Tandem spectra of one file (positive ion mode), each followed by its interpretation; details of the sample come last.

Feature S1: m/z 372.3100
57.0706, Intensität 18 "C4H9+"
71.0860, Intensität 8 "C5H11+"
73.0290, Intensität 26 "C3H5O2+"
89.0600, Intensität 18
95.0859, Intensität 5 "C7H11+"
283.2628, Intensität 100 "C18H35O2+ (C3H7NO2 lost)"
327.1987, Intensität 5
344.1754, Intensität 29
356.2112, Intensität 57
357.2164, Intensität 5
ID: Best ion formula, uncertain: C21H42NO4+. This scan alone may not settle the call. It comes off at 10.4 min.

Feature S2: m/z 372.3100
57.0705, Intensität 9 "C4H9+"
71.0860, Intensität 5 "C5H11+"
73.0289, Intensität 18 "C3H5O2+"
81.0701, Intensität 6 "C6H9+"
89.0600, Intensität 22
95.0859, Intensität 6 "C7H11+"
283.2624, Intensität 100 "C18H35O2+ (C3H7NO2 lost)"
327.2025, Intensität 5
344.1745, Intensität 24
356.2117, Intensität 49
ID: Best ion formula, uncertain: C21H42NO4+. This scan alone may not settle the call. It comes off at 10.4 min.

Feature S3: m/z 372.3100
57.0705, Intensität 8 "C4H9+"
71.0859, Intensität 4 "C5H11+"
73.0289, Intensität 21 "C3H5O2+"
89.0601, Intensität 10
95.0857, Intensität 6 "C7H11+"
133.0862, Intensität 8
283.2623, Intensität 100 "C18H35O2+ (C3H7NO2 lost)"
327.2024, Intensität 6
344.1753, Intensität 25
356.2107, Intensität 46
ID: Best ion formula, uncertain: C21H42NO4+. This scan alone may not settle the call. It comes off at 10.4 min.

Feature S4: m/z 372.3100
57.0704, Intensität 13 "C4H9+"
73.0290, Intensität 23 "C3H5O2+"
81.0700, Intensität 6 "C6H9+"
89.0602, Intensität 14
95.0854, Intensität 8 "C7H11+"
283.2325, Intensität 7
283.2623, Intensität 100 "C18H35O2+ (C3H7NO2 lost)"
327.2016, Intensität 6
344.1754, Intensität 14
356.2125, Intensität 46
ID: Best ion formula, uncertain: C21H42NO4+. This scan alone may not settle the call. It comes off at 10.4 min.

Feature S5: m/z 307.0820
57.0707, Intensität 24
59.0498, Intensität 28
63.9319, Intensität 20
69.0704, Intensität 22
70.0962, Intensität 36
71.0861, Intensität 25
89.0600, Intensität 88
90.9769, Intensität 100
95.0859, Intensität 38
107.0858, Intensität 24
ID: By mass alone: 107.0858 C8H11+, 95.0859 C7H11+, 89.0600 C4H9O2+, 71.0861 C5H11+, 69.0704 C5H9+, 59.0498 C3H7O+, 57.0707 C4H9+. Often a marker: 89.0600 (polyethylene glycol unit); isomers are possible. It comes off at 10.4 min.

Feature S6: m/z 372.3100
57.0706, Intensität 23 "C4H9+"
67.0549, Intensität 5 "C5H7+"
71.0860, Intensität 6 "C5H11+"
73.0289, Intensität 8 "C3H5O2+"
81.0703, Intensität 9 "C6H9+"
89.0600, Intensität 7
95.0858, Intensität 9 "C7H11+"
283.2628, Intensität 100 "C18H35O2+ (C3H7NO2 lost)"
344.1747, Intensität 28
356.2114, Intensität 56
ID: Best ion formula, uncertain: C21H42NO4+. This scan alone may not settle the call. It comes off at 10.4 min.

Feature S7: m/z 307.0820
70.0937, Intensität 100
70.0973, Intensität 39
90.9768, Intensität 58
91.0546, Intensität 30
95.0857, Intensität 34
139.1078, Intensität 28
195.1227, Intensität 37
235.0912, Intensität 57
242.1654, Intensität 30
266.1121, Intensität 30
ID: Best ion formula, uncertain: C16H11N4O3+. This spectrum alone may not be enough to confirm it. It comes off at 10.5 min.

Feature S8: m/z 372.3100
57.0704, Intensität 14 "C4H9+"
69.0706, Intensität 5 "C5H9+"
73.0287, Intensität 6 "C3H5O2+"
81.0703, Intensität 6 "C6H9+"
83.0862, Intensität 6 "C6H11+"
95.0857, Intensität 5 "C7H11+"
136.1206, Intensität 5
283.2627, Intensität 100 "C18H35O2+ (C3H7NO2 lost)"
344.1745, Intensität 15
356.2116, Intensität 55
ID: Best ion formula, uncertain: C21H42NO4+. This scan alone may not settle the call. It comes off at 10.5 min.

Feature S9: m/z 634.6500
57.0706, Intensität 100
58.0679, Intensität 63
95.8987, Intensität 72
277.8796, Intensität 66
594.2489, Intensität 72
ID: Best ion formula, uncertain: C42H84NO2+. It comes off at 10.5 min.

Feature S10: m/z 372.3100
57.0706, Intensität 19 "C4H9+"
69.0704, Intensität 8 "C5H9+"
71.0861, Intensität 16 "C5H11+"
73.0288, Intensität 8 "C3H5O2+"
81.0702, Intensität 10 "C6H9+"
95.0858, Intensität 16 "C7H11+"
121.1012, Intensität 7 "C9H13+"
283.2624, Intensität 100 "C18H35O2+ (C3H7NO2 lost)"
344.1736, Intensität 19
356.2101, Intensität 48
ID: Best ion formula, uncertain: C21H42NO4+. It comes off at 10.5 min.

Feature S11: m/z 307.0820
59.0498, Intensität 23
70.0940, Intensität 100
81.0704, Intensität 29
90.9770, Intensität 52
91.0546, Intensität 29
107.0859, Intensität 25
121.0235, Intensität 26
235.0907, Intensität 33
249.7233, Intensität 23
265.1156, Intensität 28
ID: Best ion formula, uncertain: C16H11N4O3+. This spectrum alone may not be enough to confirm it. It comes off at 10.5 min.

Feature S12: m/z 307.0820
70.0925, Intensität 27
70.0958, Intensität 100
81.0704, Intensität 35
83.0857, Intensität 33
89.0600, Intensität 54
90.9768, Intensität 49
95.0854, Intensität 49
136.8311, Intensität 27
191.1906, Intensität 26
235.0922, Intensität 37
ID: By mass alone: 89.0600 C4H9O2+, 83.0857 C6H11+, 81.0704 C6H9+. Often a marker: 89.0600 (polyethylene glycol unit); isomers are possible. It comes off at 10.5 min.

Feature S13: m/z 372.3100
57.0706, Intensität 20 "C4H9+"
67.0549, Intensität 7 "C5H7+"
71.0860, Intensität 8 "C5H11+"
81.0704, Intensität 21 "C6H9+"
82.0738, Intensität 6
95.0858, Intensität 15 "C7H11+"
148.1191, Intensität 8
283.2627, Intensität 100 "C18H35O2+ (C3H7NO2 lost)"
344.1753, Intensität 28
356.2108, Intensität 38
ID: Best ion formula, uncertain: C21H42NO4+. It comes off at 10.5 min.

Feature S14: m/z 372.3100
55.0550, Intensität 8 "C4H7+"
57.0706, Intensität 26 "C4H9+"
69.0703, Intensität 8 "C5H9+"
71.0861, Intensität 10 "C5H11+"
73.0290, Intensität 8 "C3H5O2+"
81.0704, Intensität 18 "C6H9+"
82.0734, Intensität 8
283.2629, Intensität 100 "C18H35O2+ (C3H7NO2 lost)"
344.1749, Intensität 27
356.2110, Intensität 45
ID: Best ion formula, uncertain: C21H42NO4+. It comes off at 10.5 min.

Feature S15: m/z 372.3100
57.0706, Intensität 7 "C4H9+"
67.0549, Intensität 6 "C5H7+"
71.0862, Intensität 6 "C5H11+"
73.0289, Intensität 14 "C3H5O2+"
81.0701, Intensität 6 "C6H9+"
95.0859, Intensität 4 "C7H11+"
96.0895, Intensität 5
283.2624, Intensität 100 "C18H35O2+ (C3H7NO2 lost)"
344.1749, Intensität 20
356.2112, Intensität 46
ID: Best ion formula, uncertain: C21H42NO4+. This scan alone may not settle the call. It comes off at 10.6 min.

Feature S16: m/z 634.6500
54.9659, Intensität 42
57.0706, Intensität 72 "C4H9+"
59.0497, Intensität 58 "C3H7O+"
60.8862, Intensität 40
89.0598, Intensität 100
93.0700, Intensität 41 "C7H9+"
95.0857, Intensität 42 "C7H11+"
548.7949, Intensität 45
ID: Best ion formula, uncertain: C42H84NO2+. It comes off at 10.6 min.
Ranked candidates for C42H80O2 [M+NH4]+: [(9Z,18E)-tetraconta-9,18-dienyl] acetate, CCCCCCCCCCCCCCCCCCCCCC=CCCCCCCCC=CCCCCCCCCOC(C)=O: 0.13; [(Z)-octadec-9-enyl] (Z)-tetracos-15-enoate, CCCCCCCCC=CCCCCCCCCCCCCCC(=O)OCCCCCCCCC=CCCCCCCCC: 0.04; [(Z)-docos-13-enyl] (Z)-icos-11-enoate, CCCCCCCCC=CCCCCCCCCCCCCOC(=O)CCCCCCCCCC=CCCCCCCCC: 0.03; [(Z)-tetracos-17-enyl] (Z)-octadec-6-enoate, CCCCCCC=CCCCCCCCCCCCCCCCCOC(=O)CCCCC=CCCCCCCCCCCC: 0.03; [(Z)-tetracos-10-enyl] (Z)-octadec-6-enoate, CCCCCCCCCCCC=CCCCCC(=O)OCCCCCCCCCC=CCCCCCCCCCCCCC: 0.03; none of these: 0.74

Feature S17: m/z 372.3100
55.0549, Intensität 5 "C4H7+"
57.0706, Intensität 17 "C4H9+"
67.0549, Intensität 4 "C5H7+"
71.0861, Intensität 6 "C5H11+"
73.0289, Intensität 16 "C3H5O2+"
95.0857, Intensität 8 "C7H11+"
283.2625, Intensität 100 "C18H35O2+ (C3H7NO2 lost)"
327.1991, Intensität 6
344.1750, Intensität 22
356.2114, Intensität 50
ID: Best ion formula, uncertain: C21H42NO4+. This scan alone may not settle the call. It comes off at 10.6 min.

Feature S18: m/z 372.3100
57.0707, Intensität 13 "C4H9+"
71.0859, Intensität 6 "C5H11+"
73.0290, Intensität 17 "C3H5O2+"
89.0600, Intensität 8
95.0859, Intensität 5 "C7H11+"
133.0862, Intensität 6
283.2631, Intensität 100 "C18H35O2+ (C3H7NO2 lost)"
327.1991, Intensität 7
344.1744, Intensität 21
356.2125, Intensität 45
ID: Best ion formula, uncertain: C21H42NO4+. This scan alone may not settle the call. It comes off at 10.6 min.

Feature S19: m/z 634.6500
52.9815, Intensität 27
57.0706, Intensität 100 "C4H9+"
59.0495, Intensität 31 "C3H7O+"
67.0547, Intensität 29 "C5H7+"
89.0598, Intensität 52
90.9772, Intensität 27
162.9242, Intensität 23
268.8809, Intensität 25
475.1644, Intensität 26
ID: Best ion formula, uncertain: C42H84NO2+. It comes off at 10.6 min.

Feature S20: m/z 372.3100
57.0705, Intensität 8 "C4H9+"
67.0549, Intensität 5 "C5H7+"
69.0705, Intensität 6 "C5H9+"
73.0290, Intensität 9 "C3H5O2+"
90.9769, Intensität 7
95.0857, Intensität 5 "C7H11+"
133.0867, Intensität 5
283.2625, Intensität 100 "C18H35O2+ (C3H7NO2 lost)"
344.1755, Intensität 23
356.2120, Intensität 48
ID: Best ion formula, uncertain: C21H42NO4+. This scan alone may not settle the call. It comes off at 10.6 min.

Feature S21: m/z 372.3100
57.0705, Intensität 16 "C4H9+"
71.0859, Intensität 6 "C5H11+"
73.0288, Intensität 18 "C3H5O2+"
83.0858, Intensität 6 "C6H11+"
89.0600, Intensität 15
133.0855, Intensität 5
283.2627, Intensität 100 "C18H35O2+ (C3H7NO2 lost)"
344.1747, Intensität 26
356.2105, Intensität 42
357.2154, Intensität 5
ID: Best ion formula, uncertain: C21H42NO4+. This scan alone may not settle the call. It comes off at 10.6 min.

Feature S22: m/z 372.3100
57.0706, Intensität 10 "C4H9+"
71.0863, Intensität 5 "C5H11+"
73.0290, Intensität 17 "C3H5O2+"
89.0600, Intensität 8
95.0857, Intensität 5 "C7H11+"
133.0854, Intensität 7
283.2627, Intensität 100 "C18H35O2+ (C3H7NO2 lost)"
327.1968, Intensität 5
344.1775, Intensität 30
356.2113, Intensität 48
ID: Best ion formula, uncertain: C21H42NO4+. This scan alone may not settle the call. It comes off at 10.7 min.

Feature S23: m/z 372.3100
57.0704, Intensität 18 "C4H9+"
73.0290, Intensität 23 "C3H5O2+"
89.0603, Intensität 18
135.0024, Intensität 5
148.1216, Intensität 4
283.2626, Intensität 100 "C18H35O2+ (C3H7NO2 lost)"
327.2012, Intensität 6
344.1753, Intensität 29
356.2124, Intensität 62
357.2181, Intensität 5
ID: Best ion formula, uncertain: C21H42NO4+. This scan alone may not settle the call. It comes off at 10.7 min.

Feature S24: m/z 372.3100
57.0705, Intensität 13 "C4H9+"
71.0861, Intensität 5 "C5H11+"
73.0288, Intensität 20 "C3H5O2+"
89.0599, Intensität 15
97.1013, Intensität 4
283.2628, Intensität 100 "C18H35O2+ (C3H7NO2 lost)"
295.2259, Intensität 4
327.2009, Intensität 4
344.1747, Intensität 19
356.2114, Intensität 32
ID: Best ion formula, uncertain: C21H42NO4+. This scan alone may not settle the call. It comes off at 10.7 min.

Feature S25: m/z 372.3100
55.0548, Intensität 5 "C4H7+"
57.0706, Intensität 17 "C4H9+"
71.0861, Intensität 5 "C5H11+"
73.0289, Intensität 18 "C3H5O2+"
89.0598, Intensität 10
95.0858, Intensität 4 "C7H11+"
283.2625, Intensität 100 "C18H35O2+ (C3H7NO2 lost)"
344.1755, Intensität 25
356.2109, Intensität 54
357.3635, Intensität 4
ID: Best ion formula, uncertain: C21H42NO4+. This scan alone may not settle the call. It comes off at 10.7 min.

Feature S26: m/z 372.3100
57.0705, Intensität 11 "C4H9+"
73.0289, Intensität 21 "C3H5O2+"
81.0703, Intensität 6 "C6H9+"
89.0602, Intensität 6
120.0807, Intensität 5 "C8H10N+"
283.2622, Intensität 100 "C18H35O2+ (C3H7NO2 lost)"
327.2018, Intensität 7
344.1748, Intensität 32
353.0397, Intensität 7
356.2106, Intensität 46
ID: Best ion formula, uncertain: C21H42NO4+. This spectrum alone may not be enough to confirm it. It comes off at 10.7 min.

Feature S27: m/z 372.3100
57.0705, Intensität 8 "C4H9+"
70.0658, Intensität 4 "C4H8N+"
73.0289, Intensität 22 "C3H5O2+"
85.1016, Intensität 5 "C6H13+"
133.0856, Intensität 7
266.8146, Intensität 4
283.2625, Intensität 100 "C18H35O2+ (C3H7NO2 lost)"
344.1745, Intensität 15
356.2114, Intensität 50
ID: Best ion formula, uncertain: C21H42NO4+. This spectrum alone may not be enough to confirm it. It comes off at 10.8 min.

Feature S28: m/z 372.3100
57.0705, Intensität 12 "C4H9+"
73.0289, Intensität 22 "C3H5O2+"
83.0859, Intensität 5 "C6H11+"
89.0600, Intensität 6
95.0860, Intensität 6 "C7H11+"
133.0857, Intensität 8
283.2625, Intensität 100 "C18H35O2+ (C3H7NO2 lost)"
344.1748, Intensität 23
356.2112, Intensität 55
357.2137, Intensität 4
ID: Best ion formula, uncertain: C21H42NO4+. This spectrum alone may not be enough to confirm it. It comes off at 10.8 min.

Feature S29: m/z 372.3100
57.0705, Intensität 19 "C4H9+"
73.0289, Intensität 24 "C3H5O2+"
89.0602, Intensität 7
95.0859, Intensität 7 "C7H11+"
133.0861, Intensität 6
283.2629, Intensität 100 "C18H35O2+ (C3H7NO2 lost)"
312.0428, Intensität 5
327.1957, Intensität 5
344.1738, Intensität 26
356.2114, Intensität 58
ID: Best ion formula, uncertain: C21H42NO4+. This spectrum alone may not be enough to confirm it. It comes off at 10.8 min.

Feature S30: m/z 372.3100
57.0706, Intensität 17 "C4H9+"
71.0862, Intensität 7 "C5H11+"
73.0288, Intensität 17 "C3H5O2+"
89.0598, Intensität 8
95.0859, Intensität 6 "C7H11+"
283.2626, Intensität 100 "C18H35O2+ (C3H7NO2 lost)"
327.2014, Intensität 6
344.1749, Intensität 24
356.2104, Intensität 49
357.2134, Intensität 7
ID: Best ion formula, uncertain: C21H42NO4+. This spectrum alone may not be enough to confirm it. It comes off at 10.8 min.

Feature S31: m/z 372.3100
57.0706, Intensität 7 "C4H9+"
71.0860, Intensität 9 "C5H11+"
73.0290, Intensität 20 "C3H5O2+"
89.0600, Intensität 17
95.0853, Intensität 6 "C7H11+"
133.0858, Intensität 6
231.7994, Intensität 5
283.2622, Intensität 100 "C18H35O2+ (C3H7NO2 lost)"
344.1749, Intensität 30
356.2113, Intensität 53
ID: Best ion formula, uncertain: C21H42NO4+. This spectrum alone may not be enough to confirm it. It comes off at 10.8 min.

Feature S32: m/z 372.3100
57.0707, Intensität 9 "C4H9+"
67.0549, Intensität 7 "C5H7+"
73.0289, Intensität 20 "C3H5O2+"
81.0703, Intensität 8 "C6H9+"
89.0604, Intensität 16
95.0857, Intensität 9 "C7H11+"
133.0862, Intensität 7
283.2626, Intensität 100 "C18H35O2+ (C3H7NO2 lost)"
344.1755, Intensität 26
356.2111, Intensität 58
ID: Best ion formula, uncertain: C21H42NO4+. This spectrum alone may not be enough to confirm it. It comes off at 10.9 min.

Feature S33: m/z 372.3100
57.0706, Intensität 10 "C4H9+"
71.0861, Intensität 7 "C5H11+"
73.0290, Intensität 24 "C3H5O2+"
81.0700, Intensität 8 "C6H9+"
89.0598, Intensität 6
95.0858, Intensität 8 "C7H11+"
283.2627, Intensität 100 "C18H35O2+ (C3H7NO2 lost)"
344.1753, Intensität 28
356.2120, Intensität 47
357.2173, Intensität 6
ID: Best ion formula, uncertain: C21H42NO4+. This spectrum alone may not be enough to confirm it. It comes off at 10.9 min.

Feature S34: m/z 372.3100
57.0705, Intensität 9 "C4H9+"
73.0288, Intensität 22 "C3H5O2+"
81.0703, Intensität 7 "C6H9+"
83.0857, Intensität 6 "C6H11+"
89.0599, Intensität 19
90.9769, Intensität 5
133.0851, Intensität 6
283.2625, Intensität 100 "C18H35O2+ (C3H7NO2 lost)"
344.1751, Intensität 19
356.2104, Intensität 46
ID: Best ion formula, uncertain: C21H42NO4+. This spectrum alone may not be enough to confirm it. It comes off at 10.9 min.

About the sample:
Acquired on: Q Exactive
Preparation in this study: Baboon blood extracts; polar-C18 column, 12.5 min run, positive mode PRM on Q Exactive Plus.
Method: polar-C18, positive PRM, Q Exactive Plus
Run type: pooled QC
Title: Massive UTEP BB Pos PRM 04192019
Accession: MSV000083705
